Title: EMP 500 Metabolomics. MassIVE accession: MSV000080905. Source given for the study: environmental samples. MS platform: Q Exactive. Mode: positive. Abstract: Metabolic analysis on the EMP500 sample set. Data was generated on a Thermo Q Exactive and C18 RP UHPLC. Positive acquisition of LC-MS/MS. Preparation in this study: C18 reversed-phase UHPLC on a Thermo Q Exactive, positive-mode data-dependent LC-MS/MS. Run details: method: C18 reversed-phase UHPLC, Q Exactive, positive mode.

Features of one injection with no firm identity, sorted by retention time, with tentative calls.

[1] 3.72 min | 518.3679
data = [(67.055, 126, "C5H7+"), (81.070, 147, "C6H9+"), (83.086, 107, "C6H11+"), (93.070, 137, "C7H9+"), (95.085, 159, "C7H11+"), (97.101, 261, "C7H13+"), (107.085, 152, "C8H11+"), (109.101, 133, "C8H13+"), (121.101, 134, "C9H13+"), (125.096, 306, "C8H13O+"), (137.096, 136, "C9H13O+"), (161.132, 95, "C12H17+"), (189.112, 297, "C9H17O4+"), (249.221, 101, "C17H29O+"), (259.205, 91, "C18H27O+"), (277.216, 1000, "C18H29O2+"), (278.219, 98), (295.226, 643, "C18H31O3+")]
Assignment: Ion C27H52NO8+, likely [M+NH4]+ of C27H48O8; structure open. This ion alone may not settle the call. (p = 0.72)

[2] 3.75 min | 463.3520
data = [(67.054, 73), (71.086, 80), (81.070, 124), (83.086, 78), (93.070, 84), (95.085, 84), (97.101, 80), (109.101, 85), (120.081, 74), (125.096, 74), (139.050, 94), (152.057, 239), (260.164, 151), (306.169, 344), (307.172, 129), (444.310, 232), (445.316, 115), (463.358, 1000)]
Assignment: Low-mass fragments fit 139.050 C6H7N2O2+, 120.081 C8H10N+, 109.101 C8H13+, 97.101 C7H13+, 95.085 C7H11+, 93.070 C7H9+, 83.086 C6H11+, 81.070 C6H9+, 71.086 C5H11+, 67.054 C5H7+. Often a marker: 120.081 (phenylalanine immonium); isomers are possible.

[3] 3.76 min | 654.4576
data = [(95.086, 336, "C7H11+"), (109.101, 388, "C8H13+"), (119.085, 238, "C9H11+"), (121.101, 316, "C9H13+"), (127.112, 223, "C8H15O+"), (133.101, 287, "C10H13+"), (135.117, 375, "C10H15+"), (147.117, 400, "C11H15+"), (159.117, 312, "C12H15+"), (161.132, 380, "C12H17+"), (175.148, 254, "C13H19+"), (189.164, 237, "C14H21+"), (203.179, 345, "C15H23+"), (217.159, 521, "C15H21O+"), (219.174, 217, "C15H23O+"), (367.300, 429), (421.346, 505), (439.357, 1000)]
Assignment: Ion C36H64NO9+, likely [M+NH4]+ of C36H60O9; structure open. (p = 0.98)
